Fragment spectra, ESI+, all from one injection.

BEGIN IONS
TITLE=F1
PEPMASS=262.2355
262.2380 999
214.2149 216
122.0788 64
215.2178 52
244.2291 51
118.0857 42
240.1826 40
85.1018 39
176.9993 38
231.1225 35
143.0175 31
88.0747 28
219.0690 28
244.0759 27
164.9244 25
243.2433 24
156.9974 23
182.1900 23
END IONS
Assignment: Low-mass fragments fit 118.0857 C5H12NO2+, 88.0747 C4H10NO+. Retention 4.3 min.

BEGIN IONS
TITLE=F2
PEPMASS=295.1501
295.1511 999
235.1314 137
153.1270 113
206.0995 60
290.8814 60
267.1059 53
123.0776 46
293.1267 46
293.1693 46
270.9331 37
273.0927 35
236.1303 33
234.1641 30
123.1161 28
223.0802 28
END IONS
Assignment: Composition C14H24NaO5+; not identified further. This scan alone may not settle the call. Retention 4.5 min.

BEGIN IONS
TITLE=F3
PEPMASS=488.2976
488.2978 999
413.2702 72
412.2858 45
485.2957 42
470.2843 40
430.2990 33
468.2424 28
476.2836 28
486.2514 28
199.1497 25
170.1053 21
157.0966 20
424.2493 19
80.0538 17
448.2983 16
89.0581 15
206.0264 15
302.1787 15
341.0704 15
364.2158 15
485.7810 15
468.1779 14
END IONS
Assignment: Mass differences fit H2O to 470.2843. Ion formula probably C26H43NNaO6+. Retention 4.4 min.

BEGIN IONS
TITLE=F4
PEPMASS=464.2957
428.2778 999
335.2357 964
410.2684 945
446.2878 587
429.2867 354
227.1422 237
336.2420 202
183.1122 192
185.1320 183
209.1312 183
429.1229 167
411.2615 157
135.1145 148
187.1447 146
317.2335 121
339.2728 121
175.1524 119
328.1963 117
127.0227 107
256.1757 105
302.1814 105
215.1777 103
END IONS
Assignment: Unassigned. Retention 4.3 min.

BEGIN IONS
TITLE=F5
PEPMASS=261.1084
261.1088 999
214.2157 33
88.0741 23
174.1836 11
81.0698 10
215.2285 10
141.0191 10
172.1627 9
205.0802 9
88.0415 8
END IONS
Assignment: Ion formula probably C13H18NaO4+. Another ion of the same compound would help confirm this. Retention 4.3 min.

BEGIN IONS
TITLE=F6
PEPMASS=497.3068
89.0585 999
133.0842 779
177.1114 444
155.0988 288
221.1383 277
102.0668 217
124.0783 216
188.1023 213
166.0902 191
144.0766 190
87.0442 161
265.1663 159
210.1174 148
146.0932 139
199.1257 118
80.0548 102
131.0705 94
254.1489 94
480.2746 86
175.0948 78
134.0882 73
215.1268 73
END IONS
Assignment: Low-mass fragments fit 131.0705 C6H11O3+, 89.0585 C4H9O2+, 87.0442 C4H7O2+. Possible markers: 89.0585 (polyethylene glycol unit). Retention 3.9 min.

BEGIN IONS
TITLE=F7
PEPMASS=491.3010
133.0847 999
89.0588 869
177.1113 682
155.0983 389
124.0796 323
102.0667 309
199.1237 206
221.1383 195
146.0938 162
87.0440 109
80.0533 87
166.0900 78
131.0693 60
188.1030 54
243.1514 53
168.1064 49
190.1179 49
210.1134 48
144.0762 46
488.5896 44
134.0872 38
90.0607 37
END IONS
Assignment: Ion formula probably C28H43O7+. This scan alone may not settle the call. Retention 3.9 min.

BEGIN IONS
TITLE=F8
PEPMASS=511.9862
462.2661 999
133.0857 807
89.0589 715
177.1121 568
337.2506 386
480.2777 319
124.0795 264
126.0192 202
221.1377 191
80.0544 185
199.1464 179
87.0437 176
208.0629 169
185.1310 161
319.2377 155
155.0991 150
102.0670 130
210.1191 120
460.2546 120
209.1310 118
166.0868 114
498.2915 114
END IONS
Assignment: Low-mass fragments fit 166.0868 C9H12NO2+, 126.0192 C5H4NO3+, 89.0589 C4H9O2+, 87.0437 C4H7O2+. Possible markers: 89.0589 (polyethylene glycol unit). Retention 4.0 min.

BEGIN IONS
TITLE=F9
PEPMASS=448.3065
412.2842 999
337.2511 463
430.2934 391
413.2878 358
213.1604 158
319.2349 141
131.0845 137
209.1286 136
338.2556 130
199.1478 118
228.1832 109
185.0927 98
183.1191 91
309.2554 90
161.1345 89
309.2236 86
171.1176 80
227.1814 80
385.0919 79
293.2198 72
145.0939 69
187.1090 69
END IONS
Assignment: Mass differences fit H2O to 430.2934, 2 H2O to 412.2842. [M+H-H2O]+ of C26H43NO6; best candidate, uncertain: glycocholic acid, CC(CCC(=O)NCC(=O)O)C1CCC2C3C(O)CC4CC(O)CCC4(C)C3CC(O)C12C. Class: Steroids and steroid derivatives. Retention 4.4 min.
Ranked candidates: glycocholic acid, CC(CCC(=O)NCC(=O)O)C1CCC2C3C(O)CC4CC(O)CCC4(C)C3CC(O)C12C as [M+H-H2O]+, p=59%; 7-oxo-glycolithocholate, CC(CCC(=O)NCC(=O)O)C1CCC2C3C(=O)CC4CC(O)CCC4(C)C3CCC12C as [M+H]+, p=7%; not listed, p=34%

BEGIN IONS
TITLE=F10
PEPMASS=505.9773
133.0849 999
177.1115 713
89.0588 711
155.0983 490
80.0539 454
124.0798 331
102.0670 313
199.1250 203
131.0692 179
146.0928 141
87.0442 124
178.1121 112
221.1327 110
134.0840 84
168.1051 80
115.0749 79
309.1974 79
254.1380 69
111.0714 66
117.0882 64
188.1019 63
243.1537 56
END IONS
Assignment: Low-mass fragments fit 89.0588 C4H9O2+, 87.0442 C4H7O2+. Possible markers: 89.0588 (polyethylene glycol unit). Retention 3.9 min.

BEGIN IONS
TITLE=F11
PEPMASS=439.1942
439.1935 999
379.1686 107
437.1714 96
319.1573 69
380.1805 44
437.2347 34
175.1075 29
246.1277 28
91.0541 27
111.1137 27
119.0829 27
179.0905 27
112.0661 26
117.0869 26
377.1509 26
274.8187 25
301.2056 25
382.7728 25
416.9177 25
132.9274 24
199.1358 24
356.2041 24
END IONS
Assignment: Ion formula probably C20H32NaO9+. This scan alone may not settle the call. Retention 4.4 min.

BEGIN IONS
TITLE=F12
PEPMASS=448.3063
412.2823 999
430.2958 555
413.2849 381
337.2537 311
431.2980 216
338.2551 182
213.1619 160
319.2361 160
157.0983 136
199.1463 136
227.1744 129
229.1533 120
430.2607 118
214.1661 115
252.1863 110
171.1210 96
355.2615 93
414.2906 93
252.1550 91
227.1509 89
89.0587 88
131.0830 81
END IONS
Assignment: Mass differences fit H2O to 430.2958. [M+H-H2O]+ of C26H43NO6; a weak lead is glycocholic acid, CC(CCC(=O)NCC(=O)O)C1CCC2C3C(O)CC4CC(O)CCC4(C)C3CC(O)C12C or something close to it. This scan alone may not settle the call. Retention 4.4 min.

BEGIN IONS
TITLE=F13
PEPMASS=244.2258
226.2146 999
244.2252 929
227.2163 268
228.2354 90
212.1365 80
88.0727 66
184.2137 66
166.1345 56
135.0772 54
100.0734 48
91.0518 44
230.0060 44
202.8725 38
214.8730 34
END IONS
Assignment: Mass differences fit H2O to 226.2146. Composition C14H30NO2+; not identified further. This scan alone may not settle the call. Retention 4.4 min.
Ranked candidates for C14H29NO2 [M+H]+: 3-dehydrotetradecasphinganine, CCCCCCCCCCCC(=O)C(N)CO, p=9%; not listed, p=91%

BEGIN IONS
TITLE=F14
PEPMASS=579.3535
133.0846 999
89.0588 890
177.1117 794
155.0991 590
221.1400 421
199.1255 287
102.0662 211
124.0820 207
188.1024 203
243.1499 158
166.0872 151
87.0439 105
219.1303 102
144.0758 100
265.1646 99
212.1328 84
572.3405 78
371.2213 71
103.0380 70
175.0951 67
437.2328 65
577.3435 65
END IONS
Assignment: Ion formula probably C32H51O9+. This scan alone may not settle the call. Retention 4.1 min.

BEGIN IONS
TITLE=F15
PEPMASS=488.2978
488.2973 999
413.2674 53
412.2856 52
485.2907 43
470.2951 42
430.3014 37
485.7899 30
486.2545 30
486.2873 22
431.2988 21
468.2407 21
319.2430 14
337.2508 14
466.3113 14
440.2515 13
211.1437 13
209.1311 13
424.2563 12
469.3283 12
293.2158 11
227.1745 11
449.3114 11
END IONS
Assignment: Peaks explained: 412.2856 C26H38NO3+, 319.2430 C24H31+, 209.1311 C16H17+. Ion formula probably C26H43NNaO6+. Retention 4.4 min.

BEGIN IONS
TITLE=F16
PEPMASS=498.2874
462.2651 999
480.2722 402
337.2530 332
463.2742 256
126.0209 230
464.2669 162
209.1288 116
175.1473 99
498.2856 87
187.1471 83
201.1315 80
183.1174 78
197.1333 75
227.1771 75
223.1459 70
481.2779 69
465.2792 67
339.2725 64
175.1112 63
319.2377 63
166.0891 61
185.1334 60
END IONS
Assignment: Mass differences fit 2 H2O to 462.2651. [M+H-H2O]+ of C26H45NO7S; a weak lead is Taurocholic acid, CC(CCC(=O)NCCS(=O)(=O)O)C1CCC2C3C(O)CC4CC(O)CCC4(C)C3CC(O)C12C or something close to it. Class: Steroids and steroid derivatives. Retention 4.0 min.

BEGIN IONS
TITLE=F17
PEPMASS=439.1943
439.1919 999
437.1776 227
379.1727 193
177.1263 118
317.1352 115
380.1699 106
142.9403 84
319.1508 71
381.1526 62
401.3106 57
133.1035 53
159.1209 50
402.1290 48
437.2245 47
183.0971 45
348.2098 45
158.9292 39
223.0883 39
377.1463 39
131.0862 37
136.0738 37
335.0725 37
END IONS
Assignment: Mass differences fit C2H4O2 to 379.1727. Ion formula probably C20H32NaO9+. This scan alone may not settle the call. Retention 4.4 min.

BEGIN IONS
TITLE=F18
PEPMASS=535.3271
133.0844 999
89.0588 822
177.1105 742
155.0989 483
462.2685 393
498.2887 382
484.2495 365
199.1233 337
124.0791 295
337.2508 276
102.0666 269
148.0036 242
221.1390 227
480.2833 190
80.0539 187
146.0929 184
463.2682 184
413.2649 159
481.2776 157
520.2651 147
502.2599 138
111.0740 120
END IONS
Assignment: Ion formula probably C30H47O8+. This scan alone may not settle the call. Much of the strong signal is not assigned to this ion. Retention 4.0 min.

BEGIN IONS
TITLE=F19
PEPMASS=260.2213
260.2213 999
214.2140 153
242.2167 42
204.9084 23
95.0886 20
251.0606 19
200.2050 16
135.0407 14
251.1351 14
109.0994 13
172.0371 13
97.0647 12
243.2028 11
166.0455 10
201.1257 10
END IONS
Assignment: Ion formula probably C14H30NO3+. Retention 4.2 min.

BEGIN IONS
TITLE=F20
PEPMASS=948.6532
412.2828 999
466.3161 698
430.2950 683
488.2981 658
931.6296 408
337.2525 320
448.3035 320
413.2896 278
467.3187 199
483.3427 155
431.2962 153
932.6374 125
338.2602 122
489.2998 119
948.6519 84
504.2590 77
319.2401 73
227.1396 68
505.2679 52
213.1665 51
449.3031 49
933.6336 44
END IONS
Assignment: [2M+NH4]+ of C26H43NO6; a weak lead is glycocholic acid, CC(CCC(=O)NCC(=O)O)C1CCC2C3C(O)CC4CC(O)CCC4(C)C3CC(O)C12C or something close to it. Another ion of the same compound would help confirm this. Retention 4.4 min.

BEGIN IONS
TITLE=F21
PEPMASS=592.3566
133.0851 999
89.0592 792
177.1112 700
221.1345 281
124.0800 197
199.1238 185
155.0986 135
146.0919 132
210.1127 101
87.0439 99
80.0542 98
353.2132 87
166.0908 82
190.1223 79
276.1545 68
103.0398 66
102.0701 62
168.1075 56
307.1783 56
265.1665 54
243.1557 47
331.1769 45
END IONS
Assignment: Low-mass fragments fit 103.0398 C4H7O3+, 89.0592 C4H9O2+, 87.0439 C4H7O2+. Possible markers: 89.0592 (polyethylene glycol unit). Retention 4.1 min.

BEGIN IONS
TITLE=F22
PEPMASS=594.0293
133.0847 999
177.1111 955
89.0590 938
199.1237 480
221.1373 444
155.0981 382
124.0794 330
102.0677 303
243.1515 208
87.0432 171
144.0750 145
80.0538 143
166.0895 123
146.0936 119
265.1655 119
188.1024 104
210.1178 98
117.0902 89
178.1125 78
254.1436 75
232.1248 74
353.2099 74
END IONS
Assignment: Low-mass fragments fit 89.0590 C4H9O2+, 87.0432 C4H7O2+. Possible markers: 89.0590 (polyethylene glycol unit). Retention 4.1 min.

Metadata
Source: Homo sapiens
MS platform: maXis
Study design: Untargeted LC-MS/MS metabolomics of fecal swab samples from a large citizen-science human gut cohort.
Sample: extract: 90% ethanol, resuspended in 50% methanol; clinical group: unhealthy (not otherwise specified); material: feces
Dataset: AmericanGut3K dataset
Keywords: Fecal
Accession: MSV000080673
